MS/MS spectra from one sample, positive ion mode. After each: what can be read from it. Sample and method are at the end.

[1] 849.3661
strong (>30%): 703.3339 [C38H47N4O9+ (C9H6O2 lost)] 673.3237 [C37H45N4O8+ (C10H8O3 lost)] 439.1867 [C24H27N2O6+] 422.1603 [C24H24NO6+] 351.0868 308.0681 [C16H10N3O4+] 177.0548 [C10H9O3+] 147.0443 [C9H7O2+]
medium (5-30%): 849.3691 [precursor] 585.2224 527.2877 325.1070 [C19H17O5+] 319.0598 [C19H11O5+] 307.0965 [C19H15O4+] 261.1223 235.1445 [C13H19N2O2+] 201.0538 175.0394 [C10H7O3+] 145.0286 [C9H5O2+] 119.0495 [C8H7O+] 115.0872 [C5H11N2O+] 98.0603 [C5H8NO+]
Interpretation: Ion C47H53N4O11+, likely [M+H]+ of C47H52N4O11; structure open. Confidence 0.82. tR 6.5 min.

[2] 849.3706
strong (>30%): 703.3346 [C38H47N4O9+ (C9H6O2 lost)] 673.3236 [C37H45N4O8+ (C10H8O3 lost)] 439.1868 [C24H27N2O6+] 422.1599 [C24H24NO6+] 351.0865 308.0681 [C16H10N3O4+] 177.0548 [C10H9O3+] 147.0442 [C9H7O2+]
medium (5-30%): 849.3586 527.2873 413.2062 325.1073 307.0965 [C19H15O4+] 265.1550 [C14H21N2O3+] 261.1237 [C14H17N2O3+] 235.1443 [C13H19N2O2+] 218.1178 [C13H16NO2+] 175.0392 [C10H7O3+] 145.0285 [C9H5O2+] 117.0339 [C8H5O+] 115.0870 [C5H11N2O+]
weak (<5%): 323.0907
Interpretation: Ion C47H53N4O11+, likely [M+H]+ of C47H52N4O11; structure open. Confidence 0.83. tR 6.5 min.

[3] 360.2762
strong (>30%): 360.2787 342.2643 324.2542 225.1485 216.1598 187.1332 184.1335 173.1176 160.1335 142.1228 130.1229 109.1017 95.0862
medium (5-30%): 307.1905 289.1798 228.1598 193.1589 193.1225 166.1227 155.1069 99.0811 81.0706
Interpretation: Losses from the precursor: 2 H2O to 324.2542. Tentative formulas, best first: C19H38NO5+, score 0.85. Top candidate: [M+H]+ of C19H37NO5. Under C19H38NO5+: main product ions: 342.2643 C19H36NO4+, 324.2542 C19H34NO3+, 228.1598 C12H22NO3+, 216.1598 C11H22NO3+, 193.1589 C13H21O+, 193.1225 C12H17O2+, 187.1332 C10H19O3+, 184.1335 C10H18NO2+, 173.1176 C9H17O3+, 166.1227 C10H16NO+, 160.1335 C8H18NO2+, 155.1069 C9H15O2+, 142.1228 C8H16NO+, 130.1229 C7H16NO+, 109.1017 C8H13+, 99.0811 C6H11O+, 95.0862 C7H11+, 81.0706 C6H9+. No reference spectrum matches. tR 6.2 min.

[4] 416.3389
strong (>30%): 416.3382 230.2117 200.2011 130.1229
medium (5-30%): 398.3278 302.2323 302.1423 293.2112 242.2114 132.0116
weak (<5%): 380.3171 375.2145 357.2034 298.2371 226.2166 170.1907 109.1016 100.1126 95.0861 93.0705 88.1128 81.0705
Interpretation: Losses from the precursor: H2O to 398.3278. Tentative formulas, best first: C23H46NO5+, score 0.78. Top candidate: [M+H]+ of C23H45NO5. Under C23H46NO5+: main product ions: 398.3278 C23H44NO4+, 302.2323 C16H32NO4+, 242.2114 C14H28NO2+, 230.2117 C13H28NO2+, 200.2011 C12H26NO+, 130.1229 C7H16NO+. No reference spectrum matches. tR 6.5 min.

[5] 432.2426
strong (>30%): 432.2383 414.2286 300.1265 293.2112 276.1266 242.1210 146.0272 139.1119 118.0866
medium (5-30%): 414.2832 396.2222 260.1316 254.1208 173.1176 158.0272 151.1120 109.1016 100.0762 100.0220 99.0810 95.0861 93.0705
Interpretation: Losses from the precursor: 2 H2O to 396.2222. Tentative formulas, best first: C21H38NO6S+, score 0.54. Top candidate: [M+H]+ of C21H37NO6S. Under C21H38NO6S+: assigned ions: 396.2222 C21H34NO4S+, 300.1265 C14H22NO4S+, 293.2112 C18H29O3+, 276.1266 C12H22NO4S+, 260.1316 C12H22NO3S+, 254.1208 C13H20NO2S+, 242.1210 C12H20NO2S+, 173.1176 C9H17O3+, 158.0272 C6H8NO2S+, 151.1120 C10H15O+, 146.0272 C5H8NO2S+, 139.1119 C9H15O+, 118.0866 C5H12NO2+, 109.1016 C8H13+, 100.0762 C5H10NO+, 100.0220 C4H6NS+, 99.0810 C6H11O+, 95.0861 C7H11+, 93.0705 C7H9+. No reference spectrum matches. tR 6.1 min.

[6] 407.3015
strong (>30%): 279.2320 [C18H31O2+ (C3H12O5 lost)] 95.0861 [C7H11+] 81.0706 [C6H9+]
medium (5-30%): 371.2583 353.2458 297.2426 [C18H33O3+ (C3H10O4 lost)] 261.2214 [C18H29O+ (C3H14O6 lost)] 243.2107 [C18H27+ (C3H16O7 lost)] 173.1326 [C13H17+] 161.1327 [C12H17+] 159.1170 [C12H15+] 149.1327 [C11H17+] 147.1169 [C11H15+] 137.1327 [C10H17+] 135.1170 [C10H15+] 133.1015 [C10H13+] 123.1172 [C9H15+] 121.1016 [C9H13+] 109.1017 [C8H13+] 107.0860 [C8H11+] 99.0810 [C6H11O+] 93.0705 [C7H9+]
Interpretation: Ion C21H43O7+, likely [M+H]+ of C21H42O7; structure open. Confidence 0.74. tR 6.4 min.

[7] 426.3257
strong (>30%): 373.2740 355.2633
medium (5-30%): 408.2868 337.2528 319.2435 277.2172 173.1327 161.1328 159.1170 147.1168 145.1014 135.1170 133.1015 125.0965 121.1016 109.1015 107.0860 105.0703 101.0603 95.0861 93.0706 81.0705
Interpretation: Fragments with one fitting formula: 173.1327 C13H17+, 161.1328 C12H17+, 159.1170 C12H15+, 147.1168 C11H15+, 145.1014 C11H13+, 135.1170 C10H15+, 133.1015 C10H13+, 125.0965 C8H13O+, 121.1016 C9H13+, 109.1015 C8H13+, 107.0860 C8H11+, 105.0703 C8H9+, 101.0603 C5H9O2+, 95.0861 C7H11+, 93.0706 C7H9+, 81.0705 C6H9+. Formula: undetermined. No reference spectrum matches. tR 6.6 min.

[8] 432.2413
strong (>30%): 146.0272 [C5H8NO2S+]
medium (5-30%): 432.2396 [precursor] 414.2315 [C21H36NO5S+ (H2O lost)] 355.2635 293.2112 [C18H29O3+ (C3H9NO3S lost)] 228.1055 [C11H18NO2S+] 118.0867 [C5H12NO2+] 100.0221 [C4H6NS+]
weak (<5%): 414.3229 396.2210 368.2262 244.1366 201.0948 182.1000 159.1173 132.0658 125.0964 118.0325 107.0860 97.1018 95.0861 81.0707
Interpretation: Ion C21H38NO6S+, likely [M+H]+ of C21H37NO6S; structure open. This scan alone may not settle the call. Confidence 0.77. tR 6.5 min.
Structure candidates for C21H37NO6S [M+H]+, most likely first: CCCCCC(O)C(C=CC(=O)CCCCCCCC(=O)O)SCC(N)C(=O)O (in silico) (0.09); CCCCCC1OC1C(CC(=O)CCCCCCCC(=O)O)SCC(N)C(=O)O (in silico) (0.05); something else (0.86)

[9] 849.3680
strong (>30%): 673.3234 [C37H45N4O8+ (C10H8O3 lost)] 439.1866 [C24H27N2O6+] 351.0865 177.0548 [C10H9O3+] 147.0442 [C9H7O2+]
medium (5-30%): 849.3676 [precursor] 703.3339 [C38H47N4O9+ (C9H6O2 lost)] 527.2867 422.1598 [C24H24NO6+] 413.2074 [C23H29N2O5+] 325.1073 308.0679 [C16H10N3O4+] 307.0964 [C19H15O4+] 293.0810 [C18H13O4+] 291.1336 [C15H19N2O4+] 265.1547 [C14H21N2O3+] 261.1234 [C14H17N2O3+] 235.1444 [C13H19N2O2+] 218.1174 [C13H16NO2+] 175.0392 [C10H7O3+] 145.0285 [C9H5O2+] 115.0870 [C5H11N2O+]
Interpretation: Ion C47H53N4O11+, likely [M+H]+ of C47H52N4O11; structure open. Confidence 0.84. tR 6.5 min.

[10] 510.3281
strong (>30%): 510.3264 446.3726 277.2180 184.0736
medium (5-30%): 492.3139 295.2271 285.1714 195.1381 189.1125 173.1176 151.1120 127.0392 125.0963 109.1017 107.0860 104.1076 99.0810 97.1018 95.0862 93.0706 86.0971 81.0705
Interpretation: Fragments with one fitting formula: 109.1017 C8H13+, 107.0860 C8H11+, 104.1076 C5H14NO+, 99.0810 C6H11O+, 97.1018 C7H13+, 95.0862 C7H11+, 93.0706 C7H9+, 86.0971 C5H12N+, 81.0705 C6H9+. Commonly read as 104.1076 (choline), though other structures fit. Formula: undetermined. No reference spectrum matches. tR 6.1 min.

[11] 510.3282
strong (>30%): 295.2271 277.2164 [C18H29O2+] 195.1382 [C12H19O2+] 189.1124 [C9H17O4+] 173.1176 [C9H17O3+]
medium (5-30%): 510.3286 [precursor] 213.1482 [C12H21O3+] 198.0880 [C10H14O4+•] 161.1326 [C12H17+] 155.1068 [C9H15O2+] 151.1119 [C10H15O+] 149.1327 [C11H17+] 135.1170 [C10H15+] 133.1015 [C10H13+] 127.0393 [C6H7O3+] 125.0963 [C8H13O+] 110.0718 109.1016 [C8H13+] 99.0810 [C6H11O+] 97.1017 [C7H13+] 95.0861 [C7H11+] 81.0705 [C6H9+]
Interpretation: Ion C24H48NO10+, likely [M+NH4]+ of C24H44O10; structure open. Confidence 0.87. tR 5.8 min.

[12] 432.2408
strong (>30%): 146.0272 [C5H8NO2S+]
medium (5-30%): 432.2400 [precursor] 414.2306 [C21H36NO5S+ (H2O lost)] 300.1265 [C14H22NO4S+ (C7H16O2 lost)] 293.2112 [C18H29O3+ (C3H9NO3S lost)] 276.1267 [C12H22NO4S+ (C9H16O2 lost)] 118.0866 [C5H12NO2+] 100.0763 [C5H10NO+] 100.0221 [C4H6NS+]
weak (<5%): 396.2213 334.2426 254.1214 242.1209 228.1055 173.1177 151.1119 139.1120 118.0324 109.1017 99.0810 95.0861 81.0705
Interpretation: Ion C21H38NO6S+, likely [M+H]+ of C21H37NO6S; structure open. This scan alone may not settle the call. Confidence 0.81. tR 6.4 min.
Structure candidates for C21H37NO6S [M+H]+, most likely first: CCCCCC(O)C(C=CC(=O)CCCCCCCC(=O)O)SCC(N)C(=O)O (in silico) (0.10); CCCCCC1OC1C(CC(=O)CCCCCCCC(=O)O)SCC(N)C(=O)O (in silico) (0.06); something else (0.84)

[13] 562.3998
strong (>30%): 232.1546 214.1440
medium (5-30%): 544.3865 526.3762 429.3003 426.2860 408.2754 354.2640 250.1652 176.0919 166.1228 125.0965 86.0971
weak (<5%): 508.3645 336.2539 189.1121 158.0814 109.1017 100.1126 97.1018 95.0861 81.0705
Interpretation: Fragments with one fitting formula: 125.0965 C8H13O+, 86.0971 C5H12N+. Formula: undetermined. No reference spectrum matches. tR 6.5 min.

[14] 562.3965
strong (>30%): 429.3005 [C27H41O4+ (C2H15NO5 lost)] 232.1546 [C11H22NO4+] 214.1440 [C11H20NO3+]
medium (5-30%): 562.3911 [precursor] 544.3864 [C29H54NO8+ (H2O lost)] 526.3751 [C29H52NO7+ (2 H2O lost)] 482.3482 [C27H48NO6+ (C2H8O3 lost)] 426.2849 411.2900 408.2747 354.2645 [C20H36NO4+] 250.1652 [C11H24NO5+] 176.0919 [C7H14NO4+] 166.1229 [C10H16NO+] 125.0964 [C8H13O+]
weak (<5%): 393.2788 158.0813 109.1017 100.1126 [C6H14N+] 97.1018 [C7H13+] 95.0862 81.0706 [C6H9+]
Interpretation: Ion C29H56NO9+, likely [M+H]+ of C29H55NO9; structure open. This scan alone may not settle the call. Confidence 0.76. tR 6.4 min.

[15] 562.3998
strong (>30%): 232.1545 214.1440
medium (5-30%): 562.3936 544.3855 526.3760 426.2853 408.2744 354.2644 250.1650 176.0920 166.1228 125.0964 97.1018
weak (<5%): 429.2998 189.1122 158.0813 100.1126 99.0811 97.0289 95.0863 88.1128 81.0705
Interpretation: Fragments with one fitting formula: 125.0964 C8H13O+, 97.1018 C7H13+. Formula: undetermined. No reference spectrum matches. tR 6.4 min.

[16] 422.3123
strong (>30%): 277.2163 [C18H29O2+ (C3H15NO5 lost)] 195.1381 [C12H19O2+] 189.1123 [C9H17O4+] 173.1174 [C9H17O3+] 125.0964 [C8H13O+] 123.1171 [C9H15+] 109.1016 [C8H13+] 99.0809 [C6H11O+] 97.1017 [C7H13+] 81.0705 [C6H9+]
medium (5-30%): 269.1749 215.1642 [C12H23O3+] 179.1431 [C12H19O+] 177.1275 [C12H17O+] 161.1326 [C12H17+] 159.1169 [C12H15+] 155.1067 [C9H15O2+] 151.1118 [C10H15O+] 149.1326 [C11H17+] 135.1170 [C10H15+] 95.0861 [C7H11+] 93.0704 [C7H9+]
Interpretation: Probably MG 18:1;O3, C21H40O7, as [M+NH4]+. Confidence 0.83. tR 6.4 min.

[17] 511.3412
strong (>30%): 457.3064 [C27H41N2O4+ (3 H2O lost)] 439.2956 [C27H39N2O3+ (H8O4 lost)] 150.0915 [C9H12NO+]
medium (5-30%): 511.3437 [precursor] 493.3291 [C27H45N2O6+ (H2O lost)] 475.3173 [C27H43N2O5+ (2 H2O lost)] 344.2586 [C22H34NO2+ (C5H13NO5 lost)] 81.0706 [C6H9+]
weak (<5%): 361.2855 273.1844 245.1903 186.1128 175.1122 175.0756 163.0754 151.0754 [C9H11O2+] 147.0805 109.1016 [C8H13+] 96.0450 95.0860 [C7H11+] 84.0815 81.0342 [C5H5O+]
Interpretation: Ion C27H47N2O7+, likely [M+H]+ of C27H46N2O7; structure open. Confidence 0.78. tR 6.7 min.

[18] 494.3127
strong (>30%): 376.2124 [C21H30NO5+ (C6H14O2 lost)] 330.2065 [C20H28NO3+ (C7H16O4 lost)] 312.1960 304.1909 [C18H26NO3+ (C9H18O4 lost)] 287.1644 [C18H23O3+] 277.2165 [C18H29O2+] 258.1855 [C17H24NO+] 245.1542 [C16H21O2+] 182.0815 [C9H12NO3+]
medium (5-30%): 476.3037 [C27H42NO6+ (H2O lost)] 430.2977 [C26H40NO4+ (CH2O2 + H2O lost)] 412.2848 [C26H38NO3+ (CH6O4 lost)] 395.2583 [C26H35O3+ (CH9NO4 lost)] 394.2748 [C26H36NO2+ (CH8O5 lost)] 313.1801 165.0548 [C9H9O3+] 157.0649 [C11H9O+] 151.1119 [C10H15O+] 136.0759 [C8H10NO+] 109.1016 [C8H13+] 93.0705 [C7H9+] 81.0706 [C6H9+]
Interpretation: Ion C27H44NO7+, likely [M+H]+ of C27H43NO7; structure open. Confidence 0.89. tR 6.2 min.

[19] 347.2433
strong (>30%): 293.2110 [C18H29O3+ (3 H2O lost)] 275.2006 [C18H27O2+ (H8O4 lost)]
medium (5-30%): 311.2215 [C18H31O4+ (2 H2O lost)] 265.2162 [C17H29O2+ (CH6O4 lost)] 257.1899 [C18H25O+ (H10O5 lost)] 239.1794 167.1067 [C10H15O2+ (C8H20O4 lost)] 159.1168 [C12H15+ (C6H20O6 lost)] 153.0910 [C9H13O2+ (C9H22O4 lost)] 149.0962 [C10H13O+ (C8H22O5 lost)] 147.1168 [C11H15+] 145.1012 [C11H13+] 135.1169 [C10H15+] 133.1013 [C10H13+] 131.0857 [C10H11+] 121.1014 [C9H13+] 119.0858 [C9H11+] 109.1015 [C8H13+] 107.0859 [C8H11+] 95.0860 [C7H11+] 93.0704 [C7H9+] 81.0705 [C6H9+]
Interpretation: Ion C18H35O6+, likely [M+H]+ of C18H34O6; structure open. Class: Fatty Acyls. Confidence 0.99. tR 6.2 min.
Structure candidates for C18H34O6 [M+H]+, most likely first: Phloionic acid, O=C(O)CCCCCCCC(O)C(O)CCCCCCCC(=O)O (0.30); something else (0.70)

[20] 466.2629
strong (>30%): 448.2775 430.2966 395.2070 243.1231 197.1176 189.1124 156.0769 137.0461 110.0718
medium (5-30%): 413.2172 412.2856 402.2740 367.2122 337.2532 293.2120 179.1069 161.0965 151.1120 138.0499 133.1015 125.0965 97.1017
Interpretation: Fragments with one fitting formula: 156.0769 C6H10N3O2+, 133.1015 C10H13+, 125.0965 C8H13O+, 97.1017 C7H13+. Formula: undetermined. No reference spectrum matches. tR 6.0 min.

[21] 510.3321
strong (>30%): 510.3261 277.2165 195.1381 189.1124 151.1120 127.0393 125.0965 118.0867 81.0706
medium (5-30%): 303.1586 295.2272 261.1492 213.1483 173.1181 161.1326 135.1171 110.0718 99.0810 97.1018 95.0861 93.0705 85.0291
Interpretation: Fragments with one fitting formula: 173.1181 C9H17O3+, 161.1326 C12H17+, 135.1171 C10H15+, 127.0393 C6H7O3+, 125.0965 C8H13O+, 118.0867 C5H12NO2+, 99.0810 C6H11O+, 97.1018 C7H13+, 95.0861 C7H11+, 93.0705 C7H9+, 85.0291 C4H5O2+, 81.0706 C6H9+. Tentative formulas, best first: C30H44N3O4+, score 0.08. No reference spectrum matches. tR 6.0 min.

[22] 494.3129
strong (>30%): 376.2123 [C21H30NO5+ (C6H14O2 lost)] 330.2067 [C20H28NO3+ (C7H16O4 lost)] 313.1803 312.1960 182.0815 [C9H12NO3+] 165.0549 [C9H9O3+] 136.0760 [C8H10NO+]
medium (5-30%): 476.3088 412.2850 [C26H38NO3+ (CH6O4 lost)] 395.2585 [C26H35O3+ (CH9NO4 lost)] 394.2749 [C26H36NO2+ (CH8O5 lost)] 277.2165 [C18H29O2+] 179.1433 [C12H19O+] 163.1121 [C11H15O+] 161.1328 [C12H17+] 151.1120 [C10H15O+] 134.0603 [C8H8NO+] 133.1015 [C10H13+] 99.0810 [C6H11O+] 95.0862 [C7H11+] 93.0705 [C7H9+] 81.0706 [C6H9+]
Interpretation: Ion C27H44NO7+, likely [M+H]+ of C27H43NO7; structure open. This scan alone may not settle the call. Confidence 0.89. tR 6.3 min.

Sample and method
Species: Mus musculus
Acquired on: Q Exactive
Preparation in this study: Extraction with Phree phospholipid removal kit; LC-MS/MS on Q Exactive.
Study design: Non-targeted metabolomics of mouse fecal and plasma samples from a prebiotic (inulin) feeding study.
Material: feces
Treatment: inulin prebiotic
Extract: Phree phospholipid removal kit
Title: Plasma and Fecal Samples
Repository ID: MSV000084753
